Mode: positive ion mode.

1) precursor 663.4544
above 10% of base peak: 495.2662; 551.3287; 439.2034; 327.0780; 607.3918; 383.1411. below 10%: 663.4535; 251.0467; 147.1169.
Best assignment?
Ranked ion formulas (unconfirmed): C42H64O4P+ 0.54. Top candidate: [M+H]+ of C42H63O4P. Under C42H64O4P+: fragment formulas: 607.3918 C38H56O4P+, 551.3287 C34H48O4P+, 495.2662 C30H40O4P+, 439.2034 C26H32O4P+, 383.1411 C22H24O4P+, 327.0780 C18H16O4P+, 251.0467 C12H12O4P+. Neutral losses: C4H8 to 607.3918. RT 14.6 min.

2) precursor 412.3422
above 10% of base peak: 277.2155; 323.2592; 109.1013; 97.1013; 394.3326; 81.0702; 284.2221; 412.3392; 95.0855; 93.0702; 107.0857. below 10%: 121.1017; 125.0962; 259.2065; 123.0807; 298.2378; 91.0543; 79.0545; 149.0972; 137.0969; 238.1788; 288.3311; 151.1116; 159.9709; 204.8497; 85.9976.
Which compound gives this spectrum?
Ion formula probably C24H46NO4+. A better scan would help confirm this. RT 14.0 min.
Peaks:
79.0545 C6H7+
81.0702 C6H9+
91.0543 C7H7+
93.0702 C7H9+
95.0855 C7H11+
97.1013 C7H13+
107.0857 C8H11+
109.1013 C8H13+
121.1017 C9H13+
123.0807 C8H11O+
125.0962 C8H13O+
137.0969 C9H13O+
149.0972 C10H13O+
151.1116 C10H15O+
284.2221 C16H30NO3+
298.2378 C17H32NO3+
323.2592 C20H35O3+ (C4H11NO lost)
394.3326 C24H44NO3+ (H2O lost)
412.3392 C24H46NO4+ precursor

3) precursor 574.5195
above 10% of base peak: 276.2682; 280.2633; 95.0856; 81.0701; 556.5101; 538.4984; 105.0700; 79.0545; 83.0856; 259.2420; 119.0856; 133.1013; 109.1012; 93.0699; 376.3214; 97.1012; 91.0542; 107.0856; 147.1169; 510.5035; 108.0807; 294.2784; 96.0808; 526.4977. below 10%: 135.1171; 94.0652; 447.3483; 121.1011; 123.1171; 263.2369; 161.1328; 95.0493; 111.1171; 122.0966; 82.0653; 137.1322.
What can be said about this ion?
Probably Cer 37:4;O2, C37H67NO3, as [M+H]+. RT 14.2 min.
Peaks:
79.0545 C6H7+
81.0701 C6H9+
82.0653 C5H8N+
83.0856 C6H11+
91.0542 C7H7+
93.0699 C7H9+
94.0652 C6H8N+
95.0493 C6H7O+
95.0856 C7H11+
96.0808 C6H10N+
97.1012 C7H13+
105.0700 C8H9+
107.0856 C8H11+
108.0807 C7H10N+
109.1012 C8H13+
111.1171 C8H15+
119.0856 C9H11+
121.1011 C9H13+
122.0966 C8H12N+
123.1171 C9H15+
133.1013 C10H13+
135.1171 C10H15+
137.1322 C10H17+
147.1169 C11H15+
161.1328 C12H17+
259.2420 C19H31+
263.2369 C18H31O+
276.2682 C19H34N+
280.2633 C18H34NO+
294.2784 C19H36NO+
376.3214 C24H42NO2+
510.5035 C36H64N+ (CH2O2 + H2O lost)
526.4977 C36H64NO+ (CH4O2 lost)
538.4984 C37H64NO+ (2 H2O lost)
556.5101 C37H66NO2+ (H2O lost)

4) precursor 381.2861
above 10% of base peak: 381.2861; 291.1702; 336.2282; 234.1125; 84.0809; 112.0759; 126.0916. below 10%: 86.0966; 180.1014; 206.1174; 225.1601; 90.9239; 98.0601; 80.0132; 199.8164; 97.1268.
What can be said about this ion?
Ion C20H37N4O3+, likely [M+H]+ of C20H36N4O3; structure open. A better scan would help confirm this. RT 14.8 min.
Peaks:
80.0132 C4H2NO+
84.0809 C5H10N+
86.0966 C5H12N+
98.0601 C5H8NO+
112.0759 C6H10NO+
126.0916 C7H12NO+
180.1014 C10H14NO2+
206.1174 C12H16NO2+
225.1601 C12H21N2O2+
336.2282 C18H30N3O3+ (C2H7N lost)
381.2861 C20H37N4O3+ precursor

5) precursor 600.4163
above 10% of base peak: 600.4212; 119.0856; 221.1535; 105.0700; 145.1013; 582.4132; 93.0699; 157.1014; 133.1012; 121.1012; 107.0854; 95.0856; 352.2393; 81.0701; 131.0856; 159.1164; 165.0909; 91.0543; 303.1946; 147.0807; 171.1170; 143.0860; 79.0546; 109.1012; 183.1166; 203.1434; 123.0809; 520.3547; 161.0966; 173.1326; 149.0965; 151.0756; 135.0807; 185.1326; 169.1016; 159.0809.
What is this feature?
Ranked ion formulas (unconfirmed): C36H59NO4P+ 0.09. Small ions: 173.1326 C13H17+, 171.1170 C13H15+, 169.1016 C13H13+, 159.1164 C12H15+, 157.1014 C12H13+, 149.0965 C10H13O+, 145.1013 C11H13+, 143.0860 C11H11+, 135.0807 C9H11O+, 133.1012 C10H13+, 131.0856 C10H11+, 123.0809 C8H11O+, 121.1012 C9H13+, 119.0856 C9H11+, 109.1012 C8H13+, 107.0854 C8H11+, 105.0700 C8H9+, 95.0856 C7H11+, 93.0699 C7H9+, 91.0543 C7H7+, 81.0701 C6H9+, 79.0546 C6H7+. Commonly read as 91.0543 (benzyl or tropylium), though other structures fit. RT 14.2 min.

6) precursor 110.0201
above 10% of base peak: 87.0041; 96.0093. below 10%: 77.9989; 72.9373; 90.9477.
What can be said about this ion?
Reads as magnesium adduct ion (MgC2H4N3O+). RT 14.4 min.

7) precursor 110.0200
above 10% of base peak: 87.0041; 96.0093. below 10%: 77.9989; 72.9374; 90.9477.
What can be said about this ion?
Reads as magnesium adduct ion (MgC2H4N3O+). RT 14.1 min.

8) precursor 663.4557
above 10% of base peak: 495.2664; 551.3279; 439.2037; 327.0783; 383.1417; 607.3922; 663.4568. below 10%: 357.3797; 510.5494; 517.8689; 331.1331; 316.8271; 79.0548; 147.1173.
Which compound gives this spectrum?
Ranked ion formulas (unconfirmed): C42H64O4P+ 0.10. Neutral losses: C4H8 to 607.3922. RT 14.7 min.

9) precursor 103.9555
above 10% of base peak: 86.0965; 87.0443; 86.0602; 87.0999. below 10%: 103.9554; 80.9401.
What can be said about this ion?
No confident match or formula. RT 14.4 min.

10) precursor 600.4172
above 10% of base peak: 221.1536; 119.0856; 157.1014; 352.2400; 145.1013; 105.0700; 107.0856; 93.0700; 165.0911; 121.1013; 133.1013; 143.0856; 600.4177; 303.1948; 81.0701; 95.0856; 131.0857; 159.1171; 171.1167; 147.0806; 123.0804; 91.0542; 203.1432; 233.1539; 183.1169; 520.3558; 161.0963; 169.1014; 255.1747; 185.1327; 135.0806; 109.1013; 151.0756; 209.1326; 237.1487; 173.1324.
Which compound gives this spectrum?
Ranked ion formulas (unconfirmed): C36H59NO4P+ 0.22. Small ions: 173.1324 C13H17+, 171.1167 C13H15+, 169.1014 C13H13+, 159.1171 C12H15+, 157.1014 C12H13+, 145.1013 C11H13+, 143.0856 C11H11+, 135.0806 C9H11O+, 133.1013 C10H13+, 131.0857 C10H11+, 121.1013 C9H13+, 119.0856 C9H11+, 109.1013 C8H13+, 107.0856 C8H11+, 105.0700 C8H9+, 95.0856 C7H11+, 93.0700 C7H9+, 91.0542 C7H7+, 81.0701 C6H9+. Commonly read as 91.0542 (benzyl or tropylium), though other structures fit. RT 14.0 min.

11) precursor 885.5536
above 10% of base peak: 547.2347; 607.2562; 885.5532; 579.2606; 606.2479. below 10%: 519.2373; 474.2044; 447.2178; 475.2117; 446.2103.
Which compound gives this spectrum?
[M+H]+ of C55H72N4O6; a weak lead is Pheophytin-b, C=Cc1c(C)c2cc3nc(c4c5[nH]c(cc6nc(cc1[nH]2)C(C=O)=C6CC)c(C)c5C(=O)C4C(=O)OC)C(CCC(=O)OCC=C(C)CCCC(C)CCCC(C)CCCC(C)C)C3C or something close to it. Class: Tetrapyrroles and derivatives. RT 14.6 min.
Peaks:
547.2347 C33H31N4O4+
579.2606 C34H35N4O5+
606.2479 C35H34N4O6+•
607.2562 C35H35N4O6+
885.5532 C55H73N4O6+ precursor
Candidates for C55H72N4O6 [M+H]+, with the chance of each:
Pheophytin-b, C=Cc1c(C)c2cc3nc(c4c5[nH]c(cc6nc(cc1[nH]2)C(C=O)=C6CC)c(C)c5C(=O)C4C(=O)OC)C(CCC(=O)OCC=C(C)CCCC(C)CCCC(C)CCCC(C)C)C3C (65%)
none of these (35%)

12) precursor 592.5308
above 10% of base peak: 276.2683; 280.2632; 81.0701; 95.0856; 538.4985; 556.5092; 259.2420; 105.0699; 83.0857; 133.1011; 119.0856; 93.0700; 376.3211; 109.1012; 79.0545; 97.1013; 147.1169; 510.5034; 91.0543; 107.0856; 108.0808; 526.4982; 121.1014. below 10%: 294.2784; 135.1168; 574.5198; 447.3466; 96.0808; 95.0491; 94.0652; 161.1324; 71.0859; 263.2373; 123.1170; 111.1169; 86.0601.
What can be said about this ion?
Ion formula probably C37H70NO4+. RT 14.0 min.
Peaks:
71.0859 C5H11+
79.0545 C6H7+
81.0701 C6H9+
83.0857 C6H11+
86.0601 C4H8NO+
91.0543 C7H7+
93.0700 C7H9+
94.0652 C6H8N+
95.0491 C6H7O+
95.0856 C7H11+
96.0808 C6H10N+
97.1013 C7H13+
105.0699 C8H9+
107.0856 C8H11+
108.0808 C7H10N+
109.1012 C8H13+
111.1169 C8H15+
119.0856 C9H11+
121.1014 C9H13+
123.1170 C9H15+
133.1011 C10H13+
135.1168 C10H15+
147.1169 C11H15+
161.1324 C12H17+
259.2420 C19H31+
263.2373 C18H31O+
276.2683 C19H34N+
280.2632 C18H34NO+
294.2784 C19H36NO+
376.3211 C24H42NO2+
510.5034 C36H64N+ (CH6O4 lost)
526.4982 C36H64NO+ (CH6O3 lost)
538.4985 C37H64NO+ (3 H2O lost)
556.5092 C37H66NO2+ (2 H2O lost)
574.5198 C37H68NO3+ (H2O lost)

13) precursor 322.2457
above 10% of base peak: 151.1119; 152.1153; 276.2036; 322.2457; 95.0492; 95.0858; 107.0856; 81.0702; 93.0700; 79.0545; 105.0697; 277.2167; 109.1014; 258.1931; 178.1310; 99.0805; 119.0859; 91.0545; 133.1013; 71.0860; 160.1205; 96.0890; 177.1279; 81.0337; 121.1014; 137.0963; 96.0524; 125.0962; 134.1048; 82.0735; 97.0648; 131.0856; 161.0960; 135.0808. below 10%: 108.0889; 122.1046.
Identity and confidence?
Ion formula C20H33O3+; adduct and structure open. What was isolated is the M+1 isotope of that ion. RT 14.2 min.

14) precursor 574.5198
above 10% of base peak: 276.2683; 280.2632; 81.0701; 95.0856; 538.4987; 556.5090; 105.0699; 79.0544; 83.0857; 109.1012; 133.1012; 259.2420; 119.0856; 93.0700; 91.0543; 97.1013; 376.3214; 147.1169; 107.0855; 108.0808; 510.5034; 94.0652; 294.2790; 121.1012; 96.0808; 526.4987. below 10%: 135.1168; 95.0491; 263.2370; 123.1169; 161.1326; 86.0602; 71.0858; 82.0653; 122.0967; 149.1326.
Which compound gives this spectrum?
Probably Cer 37:4;O2, C37H67NO3, as [M+H]+. RT 14.0 min.
Peaks:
71.0858 C5H11+
79.0544 C6H7+
81.0701 C6H9+
82.0653 C5H8N+
83.0857 C6H11+
86.0602 C4H8NO+
91.0543 C7H7+
93.0700 C7H9+
94.0652 C6H8N+
95.0491 C6H7O+
95.0856 C7H11+
96.0808 C6H10N+
97.1013 C7H13+
105.0699 C8H9+
107.0855 C8H11+
108.0808 C7H10N+
109.1012 C8H13+
119.0856 C9H11+
121.1012 C9H13+
122.0967 C8H12N+
123.1169 C9H15+
133.1012 C10H13+
135.1168 C10H15+
147.1169 C11H15+
149.1326 C11H17+
161.1326 C12H17+
259.2420 C19H31+
263.2370 C18H31O+
276.2683 C19H34N+
280.2632 C18H34NO+
294.2790 C19H36NO+
376.3214 C24H42NO2+
510.5034 C36H64N+ (CH2O2 + H2O lost)
526.4987 C36H64NO+ (CH4O2 lost)
538.4987 C37H64NO+ (2 H2O lost)
556.5090 C37H66NO2+ (H2O lost)

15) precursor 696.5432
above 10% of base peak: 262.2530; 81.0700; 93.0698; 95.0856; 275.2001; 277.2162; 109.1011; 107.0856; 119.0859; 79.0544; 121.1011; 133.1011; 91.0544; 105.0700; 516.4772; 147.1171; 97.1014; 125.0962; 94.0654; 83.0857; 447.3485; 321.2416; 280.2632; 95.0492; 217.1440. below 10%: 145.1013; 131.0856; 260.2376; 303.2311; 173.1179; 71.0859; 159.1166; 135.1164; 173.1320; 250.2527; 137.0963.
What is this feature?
Ion formula probably C40H74NO8+. RT 14.4 min.
Peaks:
71.0859 C5H11+
79.0544 C6H7+
81.0700 C6H9+
83.0857 C6H11+
91.0544 C7H7+
93.0698 C7H9+
94.0654 C6H8N+
95.0492 C6H7O+
95.0856 C7H11+
97.1014 C7H13+
105.0700 C8H9+
107.0856 C8H11+
109.1011 C8H13+
119.0859 C9H11+
121.1011 C9H13+
125.0962 C8H13O+
131.0856 C10H11+
133.1011 C10H13+
135.1164 C10H15+
137.0963 C9H13O+
145.1013 C11H13+
147.1171 C11H15+
159.1166 C12H15+
173.1179 C9H17O3+
173.1320 C13H17+
217.1440 C11H21O4+
250.2527 C17H32N+
260.2376 C18H30N+
262.2530 C18H32N+
275.2001 C18H27O2+
277.2162 C18H29O2+
280.2632 C18H34NO+
303.2311 C20H31O2+
321.2416 C20H33O3+
447.3485 C28H47O4+
516.4772 C34H62NO2+

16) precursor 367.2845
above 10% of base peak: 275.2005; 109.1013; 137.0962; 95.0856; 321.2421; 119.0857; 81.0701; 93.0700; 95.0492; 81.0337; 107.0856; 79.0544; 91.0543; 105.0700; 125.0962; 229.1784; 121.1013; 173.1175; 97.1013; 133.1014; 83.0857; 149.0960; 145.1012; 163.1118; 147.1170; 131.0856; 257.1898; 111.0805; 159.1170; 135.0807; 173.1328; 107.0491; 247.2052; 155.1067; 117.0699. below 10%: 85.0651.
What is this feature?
Ion C22H39O4+, likely [M+H]+ of C22H38O4; structure open. RT 14.0 min.
Peaks:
79.0544 C6H7+
81.0337 C5H5O+
81.0701 C6H9+
83.0857 C6H11+
85.0651 C5H9O+
91.0543 C7H7+
93.0700 C7H9+
95.0492 C6H7O+
95.0856 C7H11+
97.1013 C7H13+
105.0700 C8H9+
107.0491 C7H7O+
107.0856 C8H11+
109.1013 C8H13+
111.0805 C7H11O+
117.0699 C9H9+
119.0857 C9H11+
121.1013 C9H13+
125.0962 C8H13O+
131.0856 C10H11+
133.1014 C10H13+
135.0807 C9H11O+
137.0962 C9H13O+
145.1012 C11H13+
147.1170 C11H15+
149.0960 C10H13O+
155.1067 C9H15O2+
159.1170 C12H15+
163.1118 C11H15O+
173.1175 C9H17O3+
173.1328 C13H17+
247.2052 C17H27O+
321.2421 C20H33O3+ (C2H6O lost)

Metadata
Species: Solanum lycopersicum
MS platform: Q Exactive
Study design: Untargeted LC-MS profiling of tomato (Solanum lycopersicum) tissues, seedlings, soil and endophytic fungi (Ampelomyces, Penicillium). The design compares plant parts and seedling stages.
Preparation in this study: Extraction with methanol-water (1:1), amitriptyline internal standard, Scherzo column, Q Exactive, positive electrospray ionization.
Run details: time: 48h; material: Seedling; extract: methanol-water (1:1); method: Scherzo column, positive ESI, Q Exactive
Data set: Tomato Endophyte Positive Mode
